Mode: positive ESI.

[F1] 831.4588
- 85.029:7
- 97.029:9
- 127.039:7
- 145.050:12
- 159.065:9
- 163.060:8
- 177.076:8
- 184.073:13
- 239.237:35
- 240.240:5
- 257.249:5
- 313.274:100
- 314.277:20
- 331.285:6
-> Fragments with one fitting formula: 97.029 C5H5O2+, 85.029 C4H5O2+. Retention time: 14.5 min.

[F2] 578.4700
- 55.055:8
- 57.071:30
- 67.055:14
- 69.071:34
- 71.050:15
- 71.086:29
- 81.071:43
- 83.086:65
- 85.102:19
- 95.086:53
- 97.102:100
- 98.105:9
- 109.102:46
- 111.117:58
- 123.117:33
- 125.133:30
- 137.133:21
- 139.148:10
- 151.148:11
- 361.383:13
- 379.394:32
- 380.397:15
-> Tentatively CC(O)CCCCCCCCCCCCCCCCCCCCCC(O)CCOC1OC(CO)C(O)C(O)C1O or a related isomer (C32H64O8, [M+H]+). The selected precursor is its M+1 isotope peak. (p = 0.58). Retention time: 14.5 min.

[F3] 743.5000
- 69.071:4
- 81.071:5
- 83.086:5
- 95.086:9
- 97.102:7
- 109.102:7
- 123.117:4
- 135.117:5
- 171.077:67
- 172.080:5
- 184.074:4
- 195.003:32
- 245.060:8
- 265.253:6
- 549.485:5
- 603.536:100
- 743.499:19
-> Fragments with one fitting formula: 171.077 C7H11N2O3+, 135.117 C10H15+, 109.102 C8H13+, 97.102 C7H13+, 95.086 C7H11+. Retention time: 14.5 min.

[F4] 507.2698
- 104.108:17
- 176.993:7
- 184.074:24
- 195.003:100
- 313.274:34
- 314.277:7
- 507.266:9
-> Tentatively the lipid LPG 16:0 (C22H45O9P, [M+Na]+). (p = 0.51). Retention time: 14.5 min.
Fragment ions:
m/z 176.993 C3H7NaO5P+
m/z 184.074 C9H12O4+•
m/z 195.003 C3H9NaO6P+
m/z 313.274 C19H37O3+ (C3H8NaO6P lost)
m/z 507.266 C22H45NaO9P+ precursor

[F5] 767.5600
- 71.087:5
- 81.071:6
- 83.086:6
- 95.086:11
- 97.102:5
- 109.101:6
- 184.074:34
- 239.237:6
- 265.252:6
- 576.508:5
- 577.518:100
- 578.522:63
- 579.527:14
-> Fragments with one fitting formula: 109.101 C8H13+, 97.102 C7H13+, 95.086 C7H11+, 83.086 C6H11+, 81.071 C6H9+. Retention time: 14.6 min.

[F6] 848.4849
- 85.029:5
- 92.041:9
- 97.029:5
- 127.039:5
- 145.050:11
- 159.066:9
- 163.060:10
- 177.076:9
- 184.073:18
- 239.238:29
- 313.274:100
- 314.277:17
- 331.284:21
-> Ion formula probably C38H74NO19+. (p = 0.69). Retention time: 14.6 min.
Fragment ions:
m/z 85.029 C4H5O2+
m/z 97.029 C5H5O2+
m/z 127.039 C6H7O3+
m/z 145.050 C6H9O4+
m/z 159.066 C7H11O4+
m/z 163.060 C6H11O5+
m/z 177.076 C7H13O5+
m/z 184.073 C9H12O4+•
m/z 239.238 C16H31O+
m/z 313.274 C19H37O3+

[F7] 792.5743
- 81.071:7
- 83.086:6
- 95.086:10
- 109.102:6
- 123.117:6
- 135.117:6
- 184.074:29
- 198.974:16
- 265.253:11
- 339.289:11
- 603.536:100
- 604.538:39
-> Ion formula probably C42H83NO10P+. Class: Glycerophospholipids. (p = 0.89). Retention time: 14.6 min.
Fragment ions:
m/z 81.071 C6H9+
m/z 83.086 C6H11+
m/z 95.086 C7H11+
m/z 109.102 C8H13+
m/z 123.117 C9H15+
m/z 135.117 C10H15+
m/z 184.074 C5H15NO4P+
m/z 265.253 C18H33O+
m/z 603.536 C39H71O4+ (C3H12NO6P lost)

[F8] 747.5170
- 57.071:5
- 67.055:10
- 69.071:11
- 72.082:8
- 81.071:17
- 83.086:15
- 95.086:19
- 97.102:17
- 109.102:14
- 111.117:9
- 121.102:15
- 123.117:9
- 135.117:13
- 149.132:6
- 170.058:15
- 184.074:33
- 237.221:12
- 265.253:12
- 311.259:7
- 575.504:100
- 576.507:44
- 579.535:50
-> Tentative formulas, best first: C40H76O10P+ (97% of fragment height); C42H71N2O9+ (100% of fragment height). Fragments with one fitting formula: 149.132 C11H17+, 135.117 C10H15+, 123.117 C9H15+, 121.102 C9H13+, 111.117 C8H15+, 109.102 C8H13+, 97.102 C7H13+, 95.086 C7H11+, 83.086 C6H11+, 81.071 C6H9+, 72.082 C4H10N+, 69.071 C5H9+, 67.055 C5H7+, 57.071 C4H9+. Retention time: 14.6 min.

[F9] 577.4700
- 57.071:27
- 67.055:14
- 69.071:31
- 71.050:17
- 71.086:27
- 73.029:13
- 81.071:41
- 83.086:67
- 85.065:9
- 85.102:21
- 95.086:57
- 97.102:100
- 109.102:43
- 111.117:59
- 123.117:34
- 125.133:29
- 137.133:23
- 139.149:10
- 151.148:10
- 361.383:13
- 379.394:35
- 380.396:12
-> Likely CC(O)CCCCCCCCCCCCCCCCCCCCCC(O)CCOC1OC(CO)C(O)C(O)C1O or a close isomer (C32H64O8, [M+H]+). Class: Fatty Acyls. (p = 0.87). Retention time: 14.7 min.
Fragment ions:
m/z 57.071 C4H9+
m/z 67.055 C5H7+
m/z 69.071 C5H9+
m/z 71.050 C4H7O+
m/z 71.086 C5H11+
m/z 73.029 C3H5O2+
m/z 81.071 C6H9+
m/z 83.086 C6H11+
m/z 85.065 C5H9O+
m/z 85.102 C6H13+
m/z 95.086 C7H11+
m/z 97.102 C7H13+
m/z 109.102 C8H13+
m/z 111.117 C8H15+
m/z 123.117 C9H15+
m/z 125.133 C9H17+
m/z 137.133 C10H17+
m/z 139.149 C10H19+
m/z 151.148 C11H19+
m/z 379.394 C26H51O+ (C6H14O7 lost)
Candidates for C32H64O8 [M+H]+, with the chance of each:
37% CC(O)CCCCCCCCCCCCCCCCCCCCCC(O)CCOC1OC(CO)C(O)C(O)C1O
63% something else

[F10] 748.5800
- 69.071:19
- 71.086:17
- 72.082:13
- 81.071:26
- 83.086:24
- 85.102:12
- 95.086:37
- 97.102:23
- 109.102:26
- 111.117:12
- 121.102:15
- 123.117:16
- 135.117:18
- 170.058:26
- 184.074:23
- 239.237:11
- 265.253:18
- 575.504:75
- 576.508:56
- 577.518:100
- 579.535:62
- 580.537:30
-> Fragments with one fitting formula: 135.117 C10H15+, 123.117 C9H15+, 121.102 C9H13+, 111.117 C8H15+, 109.102 C8H13+, 97.102 C7H13+, 95.086 C7H11+, 85.102 C6H13+, 83.086 C6H11+, 81.071 C6H9+, 72.082 C4H10N+, 71.086 C5H11+, 69.071 C5H9+. Retention time: 14.7 min.

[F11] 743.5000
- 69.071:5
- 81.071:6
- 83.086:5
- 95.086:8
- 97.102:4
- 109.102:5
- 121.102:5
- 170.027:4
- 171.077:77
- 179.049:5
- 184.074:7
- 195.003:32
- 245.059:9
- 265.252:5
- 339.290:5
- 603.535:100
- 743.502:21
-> Fragments with one fitting formula: 171.077 C7H11N2O3+, 95.086 C7H11+, 81.071 C6H9+. Retention time: 14.7 min.

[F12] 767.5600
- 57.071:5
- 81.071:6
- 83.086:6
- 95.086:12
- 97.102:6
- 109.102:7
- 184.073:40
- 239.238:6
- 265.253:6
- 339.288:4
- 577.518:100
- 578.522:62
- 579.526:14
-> Fragments with one fitting formula: 109.102 C8H13+, 97.102 C7H13+, 95.086 C7H11+, 83.086 C6H11+, 81.071 C6H9+. Retention time: 14.7 min.

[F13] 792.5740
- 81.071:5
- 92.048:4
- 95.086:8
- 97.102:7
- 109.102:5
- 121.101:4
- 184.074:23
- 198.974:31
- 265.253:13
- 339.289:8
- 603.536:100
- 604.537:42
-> Ion formula probably C42H83NO10P+. Class: Glycerophospholipids. (p = 0.89). Retention time: 14.7 min.
Fragment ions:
m/z 81.071 C6H9+
m/z 95.086 C7H11+
m/z 97.102 C7H13+
m/z 109.102 C8H13+
m/z 121.101 C9H13+
m/z 184.074 C5H15NO4P+
m/z 265.253 C18H33O+
m/z 603.536 C39H71O4+ (C3H12NO6P lost)

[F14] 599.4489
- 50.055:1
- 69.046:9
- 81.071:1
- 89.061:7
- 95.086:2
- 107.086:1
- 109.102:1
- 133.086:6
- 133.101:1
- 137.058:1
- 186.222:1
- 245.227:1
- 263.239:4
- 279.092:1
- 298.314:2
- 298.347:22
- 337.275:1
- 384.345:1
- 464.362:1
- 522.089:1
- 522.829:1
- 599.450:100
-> Ion formula C32H64NaO8+; adduct and structure open. Another ion of the same compound would help confirm this. Retention time: 14.7 min.

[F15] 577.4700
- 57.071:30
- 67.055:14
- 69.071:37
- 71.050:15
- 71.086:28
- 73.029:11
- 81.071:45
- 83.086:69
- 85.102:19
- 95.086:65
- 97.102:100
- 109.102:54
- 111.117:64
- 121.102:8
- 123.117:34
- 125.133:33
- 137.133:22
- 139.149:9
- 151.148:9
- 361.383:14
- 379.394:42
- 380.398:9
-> Likely CC(O)CCCCCCCCCCCCCCCCCCCCCC(O)CCOC1OC(CO)C(O)C(O)C1O or a close isomer (C32H64O8, [M+H]+). Class: Fatty Acyls. (p = 0.87). Retention time: 14.8 min.
Fragment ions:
m/z 57.071 C4H9+
m/z 67.055 C5H7+
m/z 69.071 C5H9+
m/z 71.050 C4H7O+
m/z 71.086 C5H11+
m/z 73.029 C3H5O2+
m/z 81.071 C6H9+
m/z 83.086 C6H11+
m/z 85.102 C6H13+
m/z 95.086 C7H11+
m/z 97.102 C7H13+
m/z 109.102 C8H13+
m/z 111.117 C8H15+
m/z 121.102 C9H13+
m/z 123.117 C9H15+
m/z 125.133 C9H17+
m/z 137.133 C10H17+
m/z 139.149 C10H19+
m/z 151.148 C11H19+
m/z 379.394 C26H51O+ (C6H14O7 lost)
Candidates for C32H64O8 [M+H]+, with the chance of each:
37% CC(O)CCCCCCCCCCCCCCCCCCCCCC(O)CCOC1OC(CO)C(O)C(O)C1O
63% something else

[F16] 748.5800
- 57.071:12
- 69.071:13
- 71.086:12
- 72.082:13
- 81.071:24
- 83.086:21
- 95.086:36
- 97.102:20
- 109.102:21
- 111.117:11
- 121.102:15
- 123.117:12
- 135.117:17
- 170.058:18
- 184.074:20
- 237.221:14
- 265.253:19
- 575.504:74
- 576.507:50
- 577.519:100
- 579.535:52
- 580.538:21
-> Fragments with one fitting formula: 135.117 C10H15+, 123.117 C9H15+, 121.102 C9H13+, 111.117 C8H15+, 109.102 C8H13+, 97.102 C7H13+, 95.086 C7H11+, 83.086 C6H11+, 81.071 C6H9+, 72.082 C4H10N+, 71.086 C5H11+, 69.071 C5H9+, 57.071 C4H9+. Retention time: 14.8 min.

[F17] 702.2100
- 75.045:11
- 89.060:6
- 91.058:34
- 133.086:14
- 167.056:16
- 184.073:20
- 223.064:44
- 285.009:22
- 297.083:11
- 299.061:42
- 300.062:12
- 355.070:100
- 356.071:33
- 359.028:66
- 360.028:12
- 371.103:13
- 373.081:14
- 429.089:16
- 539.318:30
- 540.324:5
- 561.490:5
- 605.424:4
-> Reads as siloxane background ion. (p = 0.95). Retention time: 14.8 min.

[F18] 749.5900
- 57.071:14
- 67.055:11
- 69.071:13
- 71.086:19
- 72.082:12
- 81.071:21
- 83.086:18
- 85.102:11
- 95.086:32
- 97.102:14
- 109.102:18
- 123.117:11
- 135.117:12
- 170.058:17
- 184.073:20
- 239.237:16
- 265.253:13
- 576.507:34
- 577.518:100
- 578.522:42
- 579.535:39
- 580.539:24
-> Fragments with one fitting formula: 135.117 C10H15+, 123.117 C9H15+, 109.102 C8H13+, 97.102 C7H13+, 95.086 C7H11+, 85.102 C6H13+, 83.086 C6H11+, 81.071 C6H9+, 72.082 C4H10N+, 71.086 C5H11+, 69.071 C5H9+, 67.055 C5H7+, 57.071 C4H9+. Retention time: 14.8 min.

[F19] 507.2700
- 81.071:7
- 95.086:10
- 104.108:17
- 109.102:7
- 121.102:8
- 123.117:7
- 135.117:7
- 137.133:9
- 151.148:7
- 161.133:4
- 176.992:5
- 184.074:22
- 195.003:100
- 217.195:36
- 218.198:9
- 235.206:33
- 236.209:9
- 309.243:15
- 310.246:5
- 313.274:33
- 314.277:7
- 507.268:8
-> Likely the lipid LPG 16:0 (C22H45O9P, [M+Na]+). A better scan would help confirm this. (p = 0.75). Retention time: 14.8 min.
Fragment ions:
m/z 81.071 C6H9+
m/z 95.086 C7H11+
m/z 109.102 C8H13+
m/z 121.102 C9H13+
m/z 123.117 C9H15+
m/z 135.117 C10H15+
m/z 137.133 C10H17+
m/z 151.148 C11H19+
m/z 161.133 C12H17+
m/z 176.992 C3H7NaO5P+
m/z 184.074 C9H12O4+•
m/z 195.003 C3H9NaO6P+
m/z 217.195 C16H25+
m/z 235.206 C16H27O+
m/z 313.274 C19H37O3+ (C3H8NaO6P lost)
m/z 507.268 C22H45NaO9P+ precursor

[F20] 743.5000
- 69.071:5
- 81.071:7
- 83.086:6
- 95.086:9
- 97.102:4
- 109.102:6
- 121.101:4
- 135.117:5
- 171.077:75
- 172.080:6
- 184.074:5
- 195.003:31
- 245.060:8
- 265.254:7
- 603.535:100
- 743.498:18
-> Fragments with one fitting formula: 171.077 C7H11N2O3+, 135.117 C10H15+, 109.102 C8H13+, 95.086 C7H11+, 83.086 C6H11+, 81.071 C6H9+, 69.071 C5H9+. Retention time: 14.8 min.

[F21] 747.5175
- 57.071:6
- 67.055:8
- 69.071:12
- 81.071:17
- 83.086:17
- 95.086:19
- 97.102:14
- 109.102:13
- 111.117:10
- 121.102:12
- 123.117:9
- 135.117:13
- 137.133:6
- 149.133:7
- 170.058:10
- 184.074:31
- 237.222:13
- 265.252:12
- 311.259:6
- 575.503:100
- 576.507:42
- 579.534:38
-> Tentative formulas, best first: C40H76O10P+ (96% of fragment height); C42H71N2O9+ (96% of fragment height). Top candidate: [M+H]+ of C40H75O10P. Under C40H76O10P+: peaks explained: 579.534 C37H71O4+, 575.503 C37H67O4+, 311.259 C19H35O3+, 237.222 C16H29O+, 149.133 C11H17+, 137.133 C10H17+, 135.117 C10H15+, 123.117 C9H15+, 121.102 C9H13+, 111.117 C8H15+, 109.102 C8H13+, 97.102 C7H13+, 95.086 C7H11+, 83.086 C6H11+, 81.071 C6H9+, 69.071 C5H9+, 67.055 C5H7+, 57.071 C4H9+. Retention time: 14.8 min.

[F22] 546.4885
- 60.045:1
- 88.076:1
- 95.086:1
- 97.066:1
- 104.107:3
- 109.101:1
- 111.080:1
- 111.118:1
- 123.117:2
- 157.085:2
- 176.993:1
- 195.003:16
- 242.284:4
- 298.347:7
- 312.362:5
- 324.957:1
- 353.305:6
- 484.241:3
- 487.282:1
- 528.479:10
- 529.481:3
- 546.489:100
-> Ion formula probably C35H64NO3+. Retention time: 14.9 min.

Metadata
Organism: Nostoc punctiforme
Acquired on: Q Exactive
Preparation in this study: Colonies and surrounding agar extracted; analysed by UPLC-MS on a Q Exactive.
Extract: colony and surrounding agar
Genotype: wild type
Strain: ATCC 29133 (PCC 73102)
Title: Nostoc punctiforme ATCC 29133
Repository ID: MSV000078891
